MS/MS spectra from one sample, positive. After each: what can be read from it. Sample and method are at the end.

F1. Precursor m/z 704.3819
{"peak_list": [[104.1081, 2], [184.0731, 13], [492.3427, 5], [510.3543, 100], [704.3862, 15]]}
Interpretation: Ranked ion formulas (unconfirmed): C38H58NO9S+ (score 0.25, explains 94%). Retention time: 2.1 min.

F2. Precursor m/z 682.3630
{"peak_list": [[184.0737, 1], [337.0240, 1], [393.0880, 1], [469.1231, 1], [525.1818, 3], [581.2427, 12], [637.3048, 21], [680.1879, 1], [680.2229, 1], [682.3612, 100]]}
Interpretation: Ranked ion formulas (unconfirmed): C31H56NO15+ (score 0.74, explains 83%). Under C31H56NO15+: main product ions: 637.3048 C29H49O15+, 581.2427 C25H41O15+, 525.1818 C21H33O15+, 393.0880 C11H21O15+, 337.0240 C7H13O15+. Retention time: 2.6 min.

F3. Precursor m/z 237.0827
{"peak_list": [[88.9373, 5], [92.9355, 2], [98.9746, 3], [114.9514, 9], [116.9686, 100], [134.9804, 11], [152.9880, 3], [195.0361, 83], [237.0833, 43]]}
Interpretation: Reads as calcium adduct ion (CaC8H21O3S+). Estimated probability 0.93. Retention time: 2.2 min.

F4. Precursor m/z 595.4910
{"peak_list": [[391.3569, 10, "C26H47O2+"], [401.1934, 67], [405.3706, 11], [429.3752, 9], [435.3457, 16, "C27H47O4+ (C9H20O2 lost)"], [535.3631, 15], [541.4613, 8, "C36H61O3+ (3 H2O lost)"], [559.4706, 52, "C36H63O4+ (2 H2O lost)"], [577.4831, 100, "C36H65O5+ (H2O lost)"], [595.4943, 73, "C36H67O6+ precursor"]]}
Interpretation: C36H67O6+; most likely C36H66O6 as [M+H]+. No structure assigned. This scan alone may not settle the call. Estimated probability 0.71. Retention time: 2.2 min.

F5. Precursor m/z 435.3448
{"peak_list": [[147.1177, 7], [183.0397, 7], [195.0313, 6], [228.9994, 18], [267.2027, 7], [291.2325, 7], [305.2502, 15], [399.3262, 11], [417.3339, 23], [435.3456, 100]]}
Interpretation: Losses from the precursor: 2 H2O to 399.3262. Low-mass fragments fit 147.1177 C11H15+. Retention time: 2.5 min.

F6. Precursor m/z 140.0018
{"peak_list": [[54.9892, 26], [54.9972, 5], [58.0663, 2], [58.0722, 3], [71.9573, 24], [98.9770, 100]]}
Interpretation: Reads as inorganic or metal-containing ion. Estimated probability 0.80. Retention time: 2.9 min.

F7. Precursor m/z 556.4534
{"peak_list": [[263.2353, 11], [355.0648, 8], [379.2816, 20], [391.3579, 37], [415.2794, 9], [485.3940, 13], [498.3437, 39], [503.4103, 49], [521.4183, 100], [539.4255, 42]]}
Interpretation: Losses from the precursor: H2O + NH3 to 521.4183. Retention time: 1.8 min.

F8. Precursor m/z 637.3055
{"peak_list": [[337.0240, 11, "C11H15O8P2+"], [393.0859, 12, "C15H23O8P2+"], [469.1165, 7, "C21H27O8P2+ (C12H24 lost)"], [525.1794, 32, "C25H35O8P2+ (C8H16 lost)"], [581.2420, 95, "C29H43O8P2+ (C4H8 lost)"], [637.3037, 100, "C33H51O8P2+ precursor"]]}
Interpretation: Ion formula probably C33H51O8P2+. This ion alone may not settle the call. Estimated probability 0.76. Retention time: 2.6 min.

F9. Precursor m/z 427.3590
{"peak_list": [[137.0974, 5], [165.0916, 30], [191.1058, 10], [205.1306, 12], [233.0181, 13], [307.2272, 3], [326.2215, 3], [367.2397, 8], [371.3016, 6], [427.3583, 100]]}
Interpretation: Ion formula probably C29H47O2+. This scan alone may not settle the call. Retention time: 2.6 min.

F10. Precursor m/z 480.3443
{"peak_list": [[86.0968, 2, "C5H12N+"], [104.1083, 4], [125.0009, 2, "C2H6O4P+"], [166.0634, 2, "C5H13NO3P+"], [184.0720, 5], [308.2942, 3, "C20H38NO+ (C4H13O5P lost)"], [339.2887, 19, "C21H39O3+ (C3H12NO3P lost)"], [462.2948, 5], [478.8239, 5], [480.3437, 100, "C24H51NO6P+ precursor"]]}
Interpretation: Tentatively the lipid LPE O-19:1 (C24H50NO6P, [M+H]+). Estimated probability 0.54. Retention time: 1.9 min.

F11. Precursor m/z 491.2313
{"peak_list": [[117.0098, 4], [147.0200, 8, "C5H8O3P+"], [165.0315, 9, "C5H10O4P+"], [183.0413, 16], [229.0033, 44, "C5H11O6P2+"], [271.1477, 4, "C14H24O3P+"], [379.1051, 7], [417.1569, 4], [435.1686, 100, "C19H33O7P2+ (C4H8 lost)"], [491.2299, 26, "C23H41O7P2+ precursor"]]}
Interpretation: Ion formula probably C23H41O7P2+. Estimated probability 0.59. Retention time: 2.0 min.

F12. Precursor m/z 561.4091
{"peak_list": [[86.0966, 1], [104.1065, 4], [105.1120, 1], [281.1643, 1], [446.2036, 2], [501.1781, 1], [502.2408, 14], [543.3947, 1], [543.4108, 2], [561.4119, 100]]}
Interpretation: Ion formula probably C32H58NaO6+. This ion alone may not settle the call. Retention time: 1.8 min.

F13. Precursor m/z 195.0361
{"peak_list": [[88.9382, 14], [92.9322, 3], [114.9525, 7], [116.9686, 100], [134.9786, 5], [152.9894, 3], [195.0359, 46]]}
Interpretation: Reads as inorganic or metal-containing ion. Estimated probability 0.80. Retention time: 2.9 min.

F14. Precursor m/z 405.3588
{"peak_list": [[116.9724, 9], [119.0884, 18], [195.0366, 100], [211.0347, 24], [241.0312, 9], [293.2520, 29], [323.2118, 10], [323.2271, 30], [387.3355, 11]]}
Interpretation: Ion formula probably C23H49O5+. This ion alone may not settle the call. Retention time: 2.8 min.

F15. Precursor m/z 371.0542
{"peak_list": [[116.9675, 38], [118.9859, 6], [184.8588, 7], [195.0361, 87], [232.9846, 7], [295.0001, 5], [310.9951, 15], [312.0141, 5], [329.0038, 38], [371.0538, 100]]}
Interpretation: Reads as metal adduct ion. Estimated probability 0.78. Retention time: 2.2 min.

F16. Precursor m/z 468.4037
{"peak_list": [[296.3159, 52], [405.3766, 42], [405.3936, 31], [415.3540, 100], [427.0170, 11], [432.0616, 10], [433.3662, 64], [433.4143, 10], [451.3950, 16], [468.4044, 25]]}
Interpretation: Ion formula probably C28H54NO4+. This scan alone may not settle the call. Retention time: 2.9 min.

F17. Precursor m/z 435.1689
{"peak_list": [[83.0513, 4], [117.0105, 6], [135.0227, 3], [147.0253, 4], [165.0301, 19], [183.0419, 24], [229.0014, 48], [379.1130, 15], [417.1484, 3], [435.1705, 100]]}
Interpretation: Composition C19H33O7P2+; not identified further. This scan alone may not settle the call. Retention time: 1.8 min.

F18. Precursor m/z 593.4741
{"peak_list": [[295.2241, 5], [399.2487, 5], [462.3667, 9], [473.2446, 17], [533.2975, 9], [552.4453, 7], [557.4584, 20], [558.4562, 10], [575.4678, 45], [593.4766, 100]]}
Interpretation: Ion formula probably C36H65O6+. This scan alone may not settle the call. Retention time: 2.3 min.

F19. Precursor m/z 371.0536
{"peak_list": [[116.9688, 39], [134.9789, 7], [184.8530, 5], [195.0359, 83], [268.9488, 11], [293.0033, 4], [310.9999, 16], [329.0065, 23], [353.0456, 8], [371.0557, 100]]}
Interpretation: Reads as metal adduct ion. Estimated probability 0.78. Retention time: 2.8 min.

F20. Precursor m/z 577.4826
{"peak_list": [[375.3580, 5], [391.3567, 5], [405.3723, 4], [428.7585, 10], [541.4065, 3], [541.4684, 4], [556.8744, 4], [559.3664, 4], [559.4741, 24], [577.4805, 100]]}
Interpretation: Ion formula probably C36H65O5+. Retention time: 2.3 min.

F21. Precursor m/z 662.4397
{"peak_list": [[86.0949, 1], [184.0738, 33, "C5H15NO4P+"], [602.1608, 2], [602.1851, 6], [602.2976, 4], [662.4393, 100, "C34H65NO9P+ precursor"]]}
Interpretation: Ion formula probably C34H65NO9P+. Estimated probability 0.64. Retention time: 2.3 min.

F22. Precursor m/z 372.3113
{"peak_list": [[95.0879, 17], [116.9684, 45], [119.0867, 17, "C9H11+"], [133.1023, 16, "C10H13+"], [147.1190, 17], [196.0393, 25], [245.2274, 91, "C18H29+ (C3H13NO4 lost)"], [263.2366, 100, "C18H31O+ (C3H11NO3 lost)"], [355.2837, 97, "C21H39O4+ (NH3 lost)"], [372.3095, 41, "C21H42NO4+ precursor"]]}
Interpretation: Ion formula probably C21H42NO4+. This scan alone may not settle the call. Estimated probability 0.73. Retention time: 2.3 min.

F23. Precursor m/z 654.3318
{"peak_list": [[337.0237, 4, "C11H15O8P2+"], [393.0858, 5, "C15H23O8P2+"], [469.1168, 3], [525.1799, 15, "C25H35O8P2+ (C8H19N lost)"], [581.2422, 49, "C29H43O8P2+ (C4H11N lost)"], [637.3043, 100, "C33H51O8P2+ (NH3 lost)"], [654.3314, 14, "C33H54NO8P2+ precursor"]]}
Interpretation: Tentatively CC(C)(C)c1ccc(OP2(=O)OCC3(CO2)COP(=O)(Oc2ccc(C(C)(C)C)cc2C(C)(C)C)OC3)c(C(C)(C)C)c1 (C33H50O8P2, [M+NH4]+). Estimated probability 0.63. Retention time: 2.6 min.
Chance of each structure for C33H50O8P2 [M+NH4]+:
- CC(C)(C)c1ccc(OP2(=O)OCC3(CO2)COP(=O)(Oc2ccc(C(C)(C)C)cc2C(C)(C)C)OC3)c(C(C)(C)C)c1, p=63%
- something else, p=37%

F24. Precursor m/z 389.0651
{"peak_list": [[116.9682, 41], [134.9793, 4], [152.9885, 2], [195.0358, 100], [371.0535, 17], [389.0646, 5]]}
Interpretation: Possibly a dimer of the ion at 195.0358. Retention time: 2.2 min.

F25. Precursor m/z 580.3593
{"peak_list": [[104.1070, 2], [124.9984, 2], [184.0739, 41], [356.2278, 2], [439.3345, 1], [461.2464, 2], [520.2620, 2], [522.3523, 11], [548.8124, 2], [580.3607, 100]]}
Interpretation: Ranked ion formulas (unconfirmed): C30H50N3O8+ (score 0.17, explains 70%). Retention time: 2.0 min.

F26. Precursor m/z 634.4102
{"peak_list": [[104.1113, 1], [125.0010, 3, "C2H6O4P+"], [184.0733, 22, "C5H15NO4P+"], [300.1406, 2, "C21H18NO+"], [457.1245, 1], [457.1535, 3], [513.2157, 4], [571.2759, 2], [616.4402, 1], [634.4077, 100, "C32H61NO9P+ precursor"]]}
Interpretation: Ion formula probably C32H61NO9P+. This scan alone may not settle the call. Estimated probability 0.68. Retention time: 1.9 min.

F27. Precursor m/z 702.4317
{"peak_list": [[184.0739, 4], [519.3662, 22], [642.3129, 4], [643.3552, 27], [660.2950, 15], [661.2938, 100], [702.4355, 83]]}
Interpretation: Ion formula probably C34H66NNaO10P+. This ion alone may not settle the call. Retention time: 2.6 min.

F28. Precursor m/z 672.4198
{"peak_list": [[86.1003, 1], [124.9991, 1], [146.9809, 2], [184.0675, 1], [441.9880, 3], [489.3564, 35], [612.1750, 2], [613.3462, 29, "C30H55NaO9P+ (C3H9N lost)"], [613.3669, 2], [672.4213, 100, "C33H64NNaO9P+ precursor"]]}
Interpretation: Ion formula probably C33H64NNaO9P+. Estimated probability 0.65. Retention time: 2.3 min.

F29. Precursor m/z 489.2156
{"peak_list": [[116.9692, 5], [129.0103, 6], [147.0204, 13, "C5H8O3P+"], [147.0381, 5], [295.0001, 3], [321.0262, 46], [377.0927, 100, "C15H23O7P2+ (C8H16 lost)"], [433.1496, 32], [489.2187, 37, "C23H39O7P2+ precursor"]]}
Interpretation: Ion formula probably C23H39O7P2+. This ion alone may not settle the call. Estimated probability 0.77. Retention time: 2.2 min.

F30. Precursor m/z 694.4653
{"peak_list": [[184.0727, 27, "C9H12O4+•"], [500.1723, 1], [511.3726, 1], [579.5339, 20], [634.4402, 2], [636.4203, 2], [651.4882, 1], [676.4509, 2], [692.2538, 1], [694.4637, 100, "C35H69NO10P+ precursor"]]}
Interpretation: Ion formula probably C35H69NO10P+. Estimated probability 0.58. Retention time: 2.2 min.

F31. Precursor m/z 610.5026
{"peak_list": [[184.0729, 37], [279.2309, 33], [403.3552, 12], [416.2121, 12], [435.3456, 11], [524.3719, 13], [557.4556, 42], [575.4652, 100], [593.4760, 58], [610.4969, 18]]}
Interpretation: Ranked ion formulas (unconfirmed): C36H68NO6+ (score 0.91, explains 56%). Under C36H68NO6+: assigned ions: 593.4760 C36H65O6+, 575.4652 C36H63O5+, 557.4556 C36H61O4+, 435.3456 C27H47O4+. Losses from the precursor: NH3 to 593.4760. Retention time: 2.4 min.

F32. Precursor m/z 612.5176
{"peak_list": [[279.2289, 9], [295.1936, 9], [296.1997, 10], [391.3582, 10, "C26H47O2+"], [435.3457, 12], [552.4297, 10], [559.4741, 34, "C36H63O4+ (2 H2O + NH3 lost)"], [577.4810, 100, "C36H65O5+ (H2O + NH3 lost)"], [595.4927, 52, "C36H67O6+ (NH3 lost)"], [612.5206, 14, "C36H70NO6+ precursor"]]}
Interpretation: C36H70NO6+; most likely C36H66O6 as [M+NH4]+. No structure assigned. Estimated probability 0.83. Retention time: 2.2 min.

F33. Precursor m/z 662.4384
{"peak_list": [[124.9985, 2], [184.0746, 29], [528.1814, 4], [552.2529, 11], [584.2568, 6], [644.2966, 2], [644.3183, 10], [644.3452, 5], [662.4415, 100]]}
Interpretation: Ion formula probably C34H65NO9P+. This scan alone may not settle the call. Retention time: 2.7 min.

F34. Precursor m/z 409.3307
{"peak_list": [[151.0751, 11, "C9H11O2+"], [165.0916, 13, "C10H13O2+"], [177.0920, 11, "C11H13O2+"], [179.1056, 6], [191.1065, 6, "C12H15O2+"], [195.0363, 12], [308.1986, 8], [373.3127, 6, "C25H41O2+ (2 H2O lost)"], [391.3185, 7], [409.3313, 100, "C25H45O4+ precursor"]]}
Interpretation: Ion formula probably C25H45O4+. This scan alone may not settle the call. Estimated probability 0.75. Retention time: 2.1 min.

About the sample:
Species: Homo sapiens
Method: QTOF positive mode
Material: plasma
Project: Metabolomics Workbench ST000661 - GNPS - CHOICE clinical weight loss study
